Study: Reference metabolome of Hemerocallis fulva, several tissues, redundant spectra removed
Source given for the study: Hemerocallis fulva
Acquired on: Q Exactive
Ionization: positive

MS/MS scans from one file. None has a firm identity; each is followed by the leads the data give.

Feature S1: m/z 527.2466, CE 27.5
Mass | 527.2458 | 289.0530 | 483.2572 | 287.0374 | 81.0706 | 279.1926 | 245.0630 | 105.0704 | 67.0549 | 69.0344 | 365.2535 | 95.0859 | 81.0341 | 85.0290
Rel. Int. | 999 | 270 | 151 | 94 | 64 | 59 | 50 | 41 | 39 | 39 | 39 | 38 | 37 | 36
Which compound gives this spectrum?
Likely formula C24H40O11 ([M+Na]+, ion C24H40NaO11+). Estimated probability 0.89.
Peak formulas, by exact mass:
  m/z 67.0549 C5H7+
  m/z 69.0344 C4H5O+
  m/z 81.0341 C5H5O+
  m/z 81.0706 C6H9+
  m/z 85.0290 C4H5O2+
  m/z 95.0859 C7H11+
  m/z 105.0704 C8H9+
  m/z 245.0630 C8H14NaO7+
  m/z 279.1926 C15H28NaO3+
  m/z 287.0374 C9H12NaO9+
  m/z 289.0530 C9H14NaO9+
  m/z 365.2535 C18H37O7+
  m/z 483.2572 C23H40NaO9+ loss of CO2
  m/z 527.2458 C24H40NaO11+ precursor

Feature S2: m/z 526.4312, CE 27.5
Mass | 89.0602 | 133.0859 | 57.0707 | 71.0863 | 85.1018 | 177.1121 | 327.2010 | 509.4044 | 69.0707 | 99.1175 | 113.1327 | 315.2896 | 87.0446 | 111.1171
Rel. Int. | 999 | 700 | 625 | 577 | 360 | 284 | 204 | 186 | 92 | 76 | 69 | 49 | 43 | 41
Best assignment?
Tentatively CCCCCCCCCCCCCOCCOCCOCCOCCOCCOCCOCCO or a related isomer (C27H56O8, [M+NH4]+). Class: Organooxygen compounds. Estimated probability 0.68.
Chance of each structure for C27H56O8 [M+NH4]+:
  CCCCCCCCCCCCCOCCOCCOCCOCCOCCOCCOCCO, p=0.68
  CC(C)CCCCCCCCCCOCCOCCOCCOCCOCCOCCOCCO, p=0.04
  none of these, p=0.28
Peak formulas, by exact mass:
  m/z 57.0707 C4H9+
  m/z 69.0707 C5H9+
  m/z 71.0863 C5H11+
  m/z 85.1018 C6H13+
  m/z 87.0446 C4H7O2+
  m/z 99.1175 C7H15+
  m/z 111.1171 C8H15+
  m/z 113.1327 C8H17+
  m/z 327.2010 C14H31O8+
  m/z 509.4044 C27H57O8+ loss of NH3

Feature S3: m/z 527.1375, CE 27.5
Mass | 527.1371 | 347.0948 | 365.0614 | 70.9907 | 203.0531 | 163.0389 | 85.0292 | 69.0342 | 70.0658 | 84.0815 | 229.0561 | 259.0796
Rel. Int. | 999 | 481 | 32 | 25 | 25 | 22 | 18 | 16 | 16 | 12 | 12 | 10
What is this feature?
Best ion formula, uncertain: C21H28NaO14+. Estimated probability 0.77.
Peak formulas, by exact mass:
  m/z 163.0389 C9H7O3+
  m/z 203.0531 C6H12NaO6+
  m/z 347.0948 C12H20NaO10+
  m/z 527.1371 C21H28NaO14+ precursor

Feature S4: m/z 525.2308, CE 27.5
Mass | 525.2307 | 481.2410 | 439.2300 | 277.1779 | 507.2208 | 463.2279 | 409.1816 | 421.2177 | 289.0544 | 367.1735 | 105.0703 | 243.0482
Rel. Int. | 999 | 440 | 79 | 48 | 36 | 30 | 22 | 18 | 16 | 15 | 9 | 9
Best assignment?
Likely formula C24H38O11 ([M+Na]+, ion C24H38NaO11+). Estimated probability 0.89.
Peak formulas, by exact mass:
  m/z 277.1779 C15H26NaO3+
  m/z 439.2300 C21H36NaO8+ loss of C3H2O3
  m/z 481.2410 C23H38NaO9+ loss of CO2
  m/z 507.2208 C24H36NaO10+ loss of H2O
  m/z 525.2307 C24H38NaO11+ precursor

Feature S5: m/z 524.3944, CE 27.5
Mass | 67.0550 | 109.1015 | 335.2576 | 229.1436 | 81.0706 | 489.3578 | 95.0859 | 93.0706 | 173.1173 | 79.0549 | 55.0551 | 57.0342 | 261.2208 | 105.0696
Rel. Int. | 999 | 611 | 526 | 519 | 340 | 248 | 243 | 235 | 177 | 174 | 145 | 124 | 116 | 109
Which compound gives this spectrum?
Best ion formula, uncertain: C30H54NO6+.
Peak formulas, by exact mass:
  m/z 55.0551 C4H7+
  m/z 57.0342 C3H5O+
  m/z 67.0550 C5H7+
  m/z 79.0549 C6H7+
  m/z 81.0706 C6H9+
  m/z 93.0706 C7H9+
  m/z 95.0859 C7H11+
  m/z 105.0696 C8H9+
  m/z 109.1015 C8H13+
  m/z 173.1173 C9H17O3+
  m/z 229.1436 C12H21O4+
  m/z 261.2208 C18H29O+
  m/z 335.2576 C21H35O3+
  m/z 489.3578 C30H49O5+ loss of H2O + NH3

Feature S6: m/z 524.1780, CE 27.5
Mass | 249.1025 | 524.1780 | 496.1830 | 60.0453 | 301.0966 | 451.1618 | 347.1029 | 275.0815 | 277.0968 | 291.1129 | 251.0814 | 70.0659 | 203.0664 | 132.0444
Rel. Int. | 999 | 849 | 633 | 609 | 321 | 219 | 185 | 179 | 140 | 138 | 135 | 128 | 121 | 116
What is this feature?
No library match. Formula: undetermined. Mass differences fit CO to 496.1830.

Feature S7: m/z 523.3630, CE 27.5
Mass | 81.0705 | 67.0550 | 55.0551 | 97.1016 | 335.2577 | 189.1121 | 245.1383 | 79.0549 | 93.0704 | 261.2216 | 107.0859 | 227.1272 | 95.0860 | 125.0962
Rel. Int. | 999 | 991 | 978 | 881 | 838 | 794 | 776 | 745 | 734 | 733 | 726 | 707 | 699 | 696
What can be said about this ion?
Best ion formula, uncertain: C30H51O7+.
Peak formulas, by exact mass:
  m/z 55.0551 C4H7+
  m/z 67.0550 C5H7+
  m/z 79.0549 C6H7+
  m/z 81.0705 C6H9+
  m/z 93.0704 C7H9+
  m/z 95.0860 C7H11+
  m/z 97.1016 C7H13+
  m/z 107.0859 C8H11+
  m/z 125.0962 C8H13O+
  m/z 189.1121 C9H17O4+
  m/z 227.1272 C12H19O4+
  m/z 245.1383 C12H21O5+
  m/z 261.2216 C18H29O+
  m/z 335.2577 C21H35O3+

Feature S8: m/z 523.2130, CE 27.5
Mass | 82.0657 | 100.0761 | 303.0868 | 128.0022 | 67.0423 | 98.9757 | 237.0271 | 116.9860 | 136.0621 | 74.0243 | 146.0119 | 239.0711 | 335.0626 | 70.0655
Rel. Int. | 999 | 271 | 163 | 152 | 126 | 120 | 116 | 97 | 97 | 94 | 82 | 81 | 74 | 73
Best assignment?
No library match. Formula: undetermined. Small ions: 136.0621 C5H6N5+, 100.0761 C5H10NO+, 70.0655 C4H8N+.

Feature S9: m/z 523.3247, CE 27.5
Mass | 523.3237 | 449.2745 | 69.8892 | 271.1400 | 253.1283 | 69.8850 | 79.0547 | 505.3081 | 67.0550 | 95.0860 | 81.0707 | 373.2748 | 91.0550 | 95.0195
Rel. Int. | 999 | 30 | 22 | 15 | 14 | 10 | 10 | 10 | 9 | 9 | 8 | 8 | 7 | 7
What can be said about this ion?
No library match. Formula: undetermined. Small ions: 95.0860 C7H11+, 79.0547 C6H7+.

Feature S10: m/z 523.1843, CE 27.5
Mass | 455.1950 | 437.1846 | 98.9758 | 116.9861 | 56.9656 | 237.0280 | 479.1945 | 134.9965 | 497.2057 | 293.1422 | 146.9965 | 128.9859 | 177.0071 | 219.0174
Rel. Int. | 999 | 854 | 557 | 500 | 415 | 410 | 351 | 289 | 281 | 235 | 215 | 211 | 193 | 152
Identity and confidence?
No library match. Formula: undetermined. Mass differences fit CO2 to 479.1945, C3H2O3 to 437.1846.

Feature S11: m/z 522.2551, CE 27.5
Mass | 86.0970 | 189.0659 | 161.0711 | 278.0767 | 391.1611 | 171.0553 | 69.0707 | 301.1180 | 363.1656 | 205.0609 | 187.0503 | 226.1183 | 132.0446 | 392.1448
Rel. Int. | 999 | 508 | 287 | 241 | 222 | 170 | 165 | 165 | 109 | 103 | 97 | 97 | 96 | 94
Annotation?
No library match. Formula: undetermined.

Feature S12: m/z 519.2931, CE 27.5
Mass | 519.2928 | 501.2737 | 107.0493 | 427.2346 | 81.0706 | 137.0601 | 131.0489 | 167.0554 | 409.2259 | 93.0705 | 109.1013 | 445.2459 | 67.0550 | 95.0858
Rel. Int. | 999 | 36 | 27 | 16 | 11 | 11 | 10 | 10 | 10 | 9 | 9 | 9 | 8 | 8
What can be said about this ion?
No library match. Formula: undetermined. Small ions: 137.0601 C8H9O2+, 131.0489 C9H7O+, 109.1013 C8H13+, 107.0493 C7H7O+, 95.0858 C7H11+.

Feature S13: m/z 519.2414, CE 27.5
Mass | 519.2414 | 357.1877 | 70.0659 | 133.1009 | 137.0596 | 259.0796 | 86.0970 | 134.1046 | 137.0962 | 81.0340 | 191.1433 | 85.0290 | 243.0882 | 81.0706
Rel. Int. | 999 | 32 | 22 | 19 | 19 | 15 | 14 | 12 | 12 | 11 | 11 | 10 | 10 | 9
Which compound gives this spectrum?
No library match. Formula: undetermined. Small ions: 137.0962 C9H13O+, 133.1009 C10H13+, 81.0340 C5H5O+.

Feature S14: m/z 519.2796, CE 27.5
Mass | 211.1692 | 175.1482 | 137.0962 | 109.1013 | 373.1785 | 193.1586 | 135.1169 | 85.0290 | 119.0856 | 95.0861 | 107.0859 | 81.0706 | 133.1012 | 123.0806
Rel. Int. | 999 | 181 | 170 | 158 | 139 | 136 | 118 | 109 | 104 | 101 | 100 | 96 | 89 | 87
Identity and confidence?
Likely formula C25H42O11 ([M+H]+, ion C25H43O11+). Class: Fatty Acyls. Estimated probability 0.88.
Peak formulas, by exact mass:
  m/z 81.0706 C6H9+
  m/z 85.0290 C4H5O2+
  m/z 95.0861 C7H11+
  m/z 107.0859 C8H11+
  m/z 109.1013 C8H13+
  m/z 119.0856 C9H11+
  m/z 123.0806 C8H11O+
  m/z 133.1012 C10H13+
  m/z 135.1169 C10H15+
  m/z 137.0962 C9H13O+
  m/z 175.1482 C13H19+
  m/z 193.1586 C13H21O+
  m/z 211.1692 C13H23O2+

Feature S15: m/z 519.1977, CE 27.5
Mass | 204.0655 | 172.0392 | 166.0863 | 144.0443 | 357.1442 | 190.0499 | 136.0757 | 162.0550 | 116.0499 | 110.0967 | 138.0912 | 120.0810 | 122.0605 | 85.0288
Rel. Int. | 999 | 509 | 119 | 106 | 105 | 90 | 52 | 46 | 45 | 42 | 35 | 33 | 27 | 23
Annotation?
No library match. Ranked ion formulas (unconfirmed): C25H31N2O10+, score 0.48. Small ions: 166.0863 C9H12NO2+, 136.0757 C8H10NO+.
